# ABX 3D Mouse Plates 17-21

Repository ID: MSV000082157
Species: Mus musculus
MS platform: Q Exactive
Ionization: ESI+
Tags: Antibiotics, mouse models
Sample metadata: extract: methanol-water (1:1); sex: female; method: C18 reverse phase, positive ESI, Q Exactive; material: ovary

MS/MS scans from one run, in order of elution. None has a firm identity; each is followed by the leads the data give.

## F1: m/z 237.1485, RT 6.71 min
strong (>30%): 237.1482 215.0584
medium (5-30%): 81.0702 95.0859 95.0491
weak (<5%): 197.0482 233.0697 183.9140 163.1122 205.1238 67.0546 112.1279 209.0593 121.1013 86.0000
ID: Composition C14H21O3+; not identified further. A better scan would help confirm this.

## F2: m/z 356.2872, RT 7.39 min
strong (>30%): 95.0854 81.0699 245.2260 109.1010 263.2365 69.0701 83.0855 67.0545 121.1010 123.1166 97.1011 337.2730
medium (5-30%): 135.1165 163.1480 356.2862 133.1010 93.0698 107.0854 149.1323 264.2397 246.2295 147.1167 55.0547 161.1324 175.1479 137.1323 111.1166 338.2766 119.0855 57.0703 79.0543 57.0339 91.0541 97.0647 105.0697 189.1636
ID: Tentative composition C21H39O4+. What was isolated is the M+1 isotope of that ion.

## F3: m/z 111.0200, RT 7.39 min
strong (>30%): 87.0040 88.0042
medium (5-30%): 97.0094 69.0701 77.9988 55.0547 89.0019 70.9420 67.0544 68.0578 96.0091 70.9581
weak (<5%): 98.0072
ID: Unknown.

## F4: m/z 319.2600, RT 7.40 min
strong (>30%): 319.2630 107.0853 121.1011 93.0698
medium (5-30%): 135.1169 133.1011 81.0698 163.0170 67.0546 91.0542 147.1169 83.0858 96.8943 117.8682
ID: By mass alone: 107.0853 C8H11+, 93.0698 C7H9+, 91.0542 C7H7+, 83.0858 C6H11+, 81.0698 C6H9+, 67.0546 C5H7+. Commonly read as 91.0542 (benzyl or tropylium), though other structures fit. Candidate ion formulas, none certain: C19H36NaO2+ 0.16.

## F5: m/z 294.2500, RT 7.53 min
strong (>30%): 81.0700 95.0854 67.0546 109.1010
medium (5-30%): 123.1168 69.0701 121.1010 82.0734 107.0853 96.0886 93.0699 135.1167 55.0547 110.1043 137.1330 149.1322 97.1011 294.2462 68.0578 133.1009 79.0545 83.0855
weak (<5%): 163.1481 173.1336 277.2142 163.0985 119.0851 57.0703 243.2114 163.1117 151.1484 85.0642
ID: A weak lead: FA 18:3 methyl ester, C19H32O2, [M+H]+. What was isolated is the M+1 isotope of that ion.

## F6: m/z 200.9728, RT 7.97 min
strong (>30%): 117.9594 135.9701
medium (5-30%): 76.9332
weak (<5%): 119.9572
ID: Likely inorganic or metal-containing ion.

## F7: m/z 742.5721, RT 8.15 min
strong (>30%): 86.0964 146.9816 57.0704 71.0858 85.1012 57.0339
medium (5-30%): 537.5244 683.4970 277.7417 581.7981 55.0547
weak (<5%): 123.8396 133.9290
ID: Likely formula C40H82NO7P ([M+Na]+, ion C40H82NNaO7P+). Likely class: Glycerophospholipids.
Assigned peaks: 683.4970: C37H73NaO7P+ (loss of C3H9N); 537.5244: C35H69O3+; 146.9816: C2H5NaO4P+; 86.0964: C5H12N+; 85.1012: C6H13+; 71.0858: C5H11+; 57.0704: C4H9+; 57.0339: C3H5O+; 55.0547: C4H7+

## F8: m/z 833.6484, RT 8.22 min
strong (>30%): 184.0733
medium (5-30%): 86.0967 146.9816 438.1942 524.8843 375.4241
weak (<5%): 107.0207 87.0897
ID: Tentative composition C47H91N2NaO6P+.
Assigned peaks: 146.9816: C2H5NaO4P+; 107.0207: C3H4N2NaO+; 86.0967: C5H12N+

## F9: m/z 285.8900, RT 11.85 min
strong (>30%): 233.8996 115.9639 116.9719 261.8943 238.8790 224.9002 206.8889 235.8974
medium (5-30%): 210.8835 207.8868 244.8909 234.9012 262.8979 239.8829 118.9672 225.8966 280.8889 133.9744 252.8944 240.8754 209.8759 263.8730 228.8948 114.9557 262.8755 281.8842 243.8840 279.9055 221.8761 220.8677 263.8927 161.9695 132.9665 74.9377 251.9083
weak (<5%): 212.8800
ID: Likely inorganic or metal-containing ion.
